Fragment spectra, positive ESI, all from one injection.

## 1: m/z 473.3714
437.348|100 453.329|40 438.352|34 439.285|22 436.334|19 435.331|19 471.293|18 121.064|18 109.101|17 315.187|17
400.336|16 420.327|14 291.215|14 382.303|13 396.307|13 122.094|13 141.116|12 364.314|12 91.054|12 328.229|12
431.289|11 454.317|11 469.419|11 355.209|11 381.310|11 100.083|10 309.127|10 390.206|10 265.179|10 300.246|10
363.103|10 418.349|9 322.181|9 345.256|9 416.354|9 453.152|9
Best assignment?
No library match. No confident formula. Mass differences fit 2 H2O to 437.348, C3H9NO2 to 382.303. Observed at 17.5 min.

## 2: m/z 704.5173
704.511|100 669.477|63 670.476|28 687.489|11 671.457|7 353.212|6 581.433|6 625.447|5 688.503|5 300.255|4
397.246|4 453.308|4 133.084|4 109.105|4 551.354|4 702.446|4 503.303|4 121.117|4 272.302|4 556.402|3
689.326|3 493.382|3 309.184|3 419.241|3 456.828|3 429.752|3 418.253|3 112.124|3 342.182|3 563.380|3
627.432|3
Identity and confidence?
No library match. Tentative formulas, best first: C40H70N3O7+ (score 0.14, explains 80%). Mass differences fit NH3 to 687.489, H2O + NH3 to 669.477. Observed at 17.9 min.

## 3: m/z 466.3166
428.318|100 353.244|66(C24H33O2+) 413.269|39(C26H37O4+) 429.321|33 371.261|33 431.277|26(C26H39O5+) 339.262|24 335.236|19(C24H31O+) 464.306|13 105.067|13
432.285|10 395.234|9 340.273|7 463.335|7 126.094|6 143.084|6(C11H11+) 433.277|6 311.258|6(C19H35O3+) 318.208|5(C19H28NO3+) 133.101|5(C10H13+)
343.233|5 346.233|5 307.250|5 414.306|5 322.040|4 111.106|4 410.267|4 446.311|4 107.077|4 322.254|4
Annotation?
Tentative composition C26H44NO6+. Observed at 18.1 min.

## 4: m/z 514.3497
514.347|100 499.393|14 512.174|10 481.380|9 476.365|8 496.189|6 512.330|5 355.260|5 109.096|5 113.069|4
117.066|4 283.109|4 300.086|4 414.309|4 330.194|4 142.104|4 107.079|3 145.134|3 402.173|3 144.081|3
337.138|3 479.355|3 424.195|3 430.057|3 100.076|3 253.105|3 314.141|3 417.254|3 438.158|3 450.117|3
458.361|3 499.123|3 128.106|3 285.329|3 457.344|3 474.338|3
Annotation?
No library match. No confident formula. Small ions: 144.081 C10H10N+, 107.079 C3H11N2O2+. Observed at 17.6 min.

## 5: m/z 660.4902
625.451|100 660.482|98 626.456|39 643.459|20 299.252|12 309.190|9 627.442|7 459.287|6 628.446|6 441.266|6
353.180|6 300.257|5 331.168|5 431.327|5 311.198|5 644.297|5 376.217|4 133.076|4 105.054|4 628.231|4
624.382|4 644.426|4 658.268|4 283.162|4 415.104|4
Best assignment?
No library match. No confident formula. Mass differences fit NH3 to 643.459, H2O + NH3 to 625.451. Observed at 17.8 min.

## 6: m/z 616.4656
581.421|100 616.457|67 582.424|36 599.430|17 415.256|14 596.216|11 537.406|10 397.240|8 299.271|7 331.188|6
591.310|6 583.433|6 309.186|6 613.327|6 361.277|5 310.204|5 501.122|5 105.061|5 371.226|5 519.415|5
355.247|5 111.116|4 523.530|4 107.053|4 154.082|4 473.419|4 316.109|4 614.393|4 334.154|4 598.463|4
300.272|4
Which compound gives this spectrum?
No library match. Tentative formulas, best first: C34H67NO6P+ (score 0.09, explains 80%). Mass differences fit H2O + NH3 to 581.421. Observed at 17.8 min.

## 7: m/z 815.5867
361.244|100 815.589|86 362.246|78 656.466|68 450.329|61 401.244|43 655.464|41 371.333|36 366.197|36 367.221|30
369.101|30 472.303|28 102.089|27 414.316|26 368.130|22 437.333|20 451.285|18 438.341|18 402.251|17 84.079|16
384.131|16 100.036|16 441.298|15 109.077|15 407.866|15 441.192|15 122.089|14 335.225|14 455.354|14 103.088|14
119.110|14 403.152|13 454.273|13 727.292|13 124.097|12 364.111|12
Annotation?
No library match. No confident formula. Small ions: 109.077 C6H9N2+, 103.088 C4H11N2O+, 84.079 C5H10N+. Possible markers: 84.079 (lysine or pipecolate immonium). Observed at 17.4 min.

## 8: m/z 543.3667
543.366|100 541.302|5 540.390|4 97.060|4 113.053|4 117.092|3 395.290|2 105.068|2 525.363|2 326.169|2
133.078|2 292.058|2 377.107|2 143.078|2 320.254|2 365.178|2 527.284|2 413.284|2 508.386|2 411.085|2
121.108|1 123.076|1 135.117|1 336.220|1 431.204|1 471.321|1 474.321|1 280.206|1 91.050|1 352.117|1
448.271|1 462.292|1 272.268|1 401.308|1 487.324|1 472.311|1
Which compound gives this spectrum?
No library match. No confident formula. Small ions: 135.117 C10H15+, 117.092 C6H13O2+. Observed at 17.6 min.

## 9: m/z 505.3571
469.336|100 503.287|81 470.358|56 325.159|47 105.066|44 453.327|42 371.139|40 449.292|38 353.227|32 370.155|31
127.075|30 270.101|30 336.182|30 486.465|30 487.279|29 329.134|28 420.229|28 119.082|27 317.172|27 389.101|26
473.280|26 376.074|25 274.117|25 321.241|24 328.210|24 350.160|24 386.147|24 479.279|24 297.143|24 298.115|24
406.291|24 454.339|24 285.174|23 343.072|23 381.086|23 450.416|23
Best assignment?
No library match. No confident formula. Mass differences fit 2 H2O to 469.336, C4H8 to 449.292. Observed at 17.8 min.

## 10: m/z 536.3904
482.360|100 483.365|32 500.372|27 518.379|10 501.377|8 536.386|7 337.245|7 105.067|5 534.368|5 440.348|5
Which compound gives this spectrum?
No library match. Tentative formulas, best first: C29H55NNaO6+ (score 0.09, explains 86%). Mass differences fit H2O to 518.379, 3 H2O to 482.360. Observed at 17.8 min.

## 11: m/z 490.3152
355.262|100(C24H35O2+) 371.257|65(C24H35O3+) 353.254|64 414.298|47(C26H40NO3+) 373.280|44 372.259|42 354.250|25 472.337|18 488.277|16 356.263|16
105.072|13 339.266|11(C24H35O+) 390.291|10 375.281|10 119.079|10 374.271|9(C23H36NO3+) 436.281|9(C28H38NO3+) 109.098|8 232.060|7(C12H10NO4+) 458.218|7
313.209|7 335.224|7(C20H31O4+) 475.205|7 96.081|6(C6H10N+) 423.753|6 337.334|6 350.115|6 460.247|6 344.160|6 343.063|6
389.262|6(C24H37O4+) 98.086|6 131.093|6 424.126|6 488.148|6 429.361|5
What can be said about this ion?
Tentative composition C28H44NO6+. Observed at 17.3 min.

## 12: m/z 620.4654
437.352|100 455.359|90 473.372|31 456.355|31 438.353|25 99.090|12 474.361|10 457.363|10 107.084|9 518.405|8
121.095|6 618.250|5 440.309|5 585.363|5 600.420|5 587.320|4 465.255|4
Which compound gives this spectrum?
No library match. No confident formula. Small ions: 121.095 C4H13N2O2+, 99.090 C5H11N2+. Observed at 17.5 min.

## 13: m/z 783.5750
357.276|100(C24H37O2+) 391.278|80 375.288|70(C24H39O3+) 373.272|52(C24H37O3+) 358.284|45 392.292|42 355.259|36(C24H35O2+) 374.272|31 339.269|25(C24H35O+) 337.243|23
376.293|18 393.266|16 394.172|15 394.281|13 395.200|11 422.282|8 105.066|8 279.213|7(C14H31O5+) 422.056|7 737.481|7
426.315|7 387.676|7 531.334|6(C31H47O7+) 309.256|6(C23H33+) 322.199|6 324.377|6 355.107|6 109.102|6(C8H13+) 338.253|6 432.215|6
460.480|6 266.045|6 366.055|6 378.165|6 493.335|6 118.067|6
Best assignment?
Tentative composition C48H79O8+. Observed at 18.3 min.
Chance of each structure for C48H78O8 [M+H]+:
- CC(CCC(=O)O)C1CCC2C3CC(OOC4CC5C6CCC(C(C)CCC(=O)O)C6(C)CCC5C5(C)CCC(O)CC45)C4CC(O)CCC4(C)C3CCC12C, p=0.19
- CC(CCC(=O)OC1CCC2(C)C(C1)CC(O)C1C2CC(O)C2(C)C(C(C)CCC(=O)O)CCC12)C1CCC2C3CCC4CC(O)CCC4(C)C3CC(O)C12C, p=0.13
- CC(CCC(=O)OC1CCC2(C)C(C1)CC(O)C1C2CC(O)C2(C)C(C(C)CCC(=O)O)CCC12)C1CCC2C3C(O)CC4CC(O)CCC4(C)C3CCC12C, p=0.05
- CC(CCC(=O)O)C1CCC2C3C(O)CC4CC(OC(=O)CCC(C)C5CCC6C7C(O)CC8CC(O)CCC8(C)C7CC(O)C56C)CCC4(C)C3CCC12C, p=0.05
- none of these, p=0.58

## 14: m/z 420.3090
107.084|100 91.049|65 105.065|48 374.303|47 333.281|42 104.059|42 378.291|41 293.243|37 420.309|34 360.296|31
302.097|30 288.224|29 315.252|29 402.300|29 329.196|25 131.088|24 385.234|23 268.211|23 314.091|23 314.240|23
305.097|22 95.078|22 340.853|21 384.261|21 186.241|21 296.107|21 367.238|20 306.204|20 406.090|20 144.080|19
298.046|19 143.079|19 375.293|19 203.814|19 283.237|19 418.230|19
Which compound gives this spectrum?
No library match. Tentative formulas, best first: C20H42N3O6+ (score 0.14, explains 65%). Mass differences fit CH2O2 to 374.303. Observed at 18.4 min.

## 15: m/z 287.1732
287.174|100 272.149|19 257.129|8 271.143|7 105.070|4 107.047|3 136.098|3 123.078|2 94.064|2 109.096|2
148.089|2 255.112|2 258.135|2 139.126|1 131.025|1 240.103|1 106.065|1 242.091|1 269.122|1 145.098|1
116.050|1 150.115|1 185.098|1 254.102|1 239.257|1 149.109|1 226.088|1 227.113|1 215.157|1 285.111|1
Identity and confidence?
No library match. Tentative formulas, best first: C17H23N2O2+ (score 0.12, explains 68%). Observed at 17.5 min.

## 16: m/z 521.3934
485.373|100(C30H49N2O3+) 503.385|48(C30H51N2O4+) 521.390|36(C30H53N2O5+ precursor) 501.399|32 486.379|32 483.388|30 288.082|23 502.401|22 504.390|22 270.081|13
484.391|9 487.371|9 130.085|8(C6H12NO2+) 443.358|6 105.069|6(C8H9+) 119.080|6(C4H11N2O2+) 519.263|5 107.088|5 404.123|5 300.086|5
519.434|5 337.242|4 486.555|4
Best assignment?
Tentative composition C30H53N2O5+. Observed at 17.4 min.
Chance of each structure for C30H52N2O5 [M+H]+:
- CC(CCC(=O)NCCCCC(N)C(=O)O)C1CCC2C3CC(O)C4CC(O)CCC4(C)C3CCC12C (in silico), p=0.08
- CC(CCC(=O)NCCCCC(N)C(=O)O)C1CCC2C3C(O)CC4CC(O)CCC4(C)C3CCC12C (in silico), p=0.03
- none of these, p=0.89

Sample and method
Source: Bacillus velezensis
MS platform: micrOTOF-Q II
Run details: insecticidal activity class: C; material: bacterial culture extract; method: C18 reverse phase, ESI positive, micrOTOF-Q II; extract: ethyl acetate; medium: A1 liquid medium
Dataset: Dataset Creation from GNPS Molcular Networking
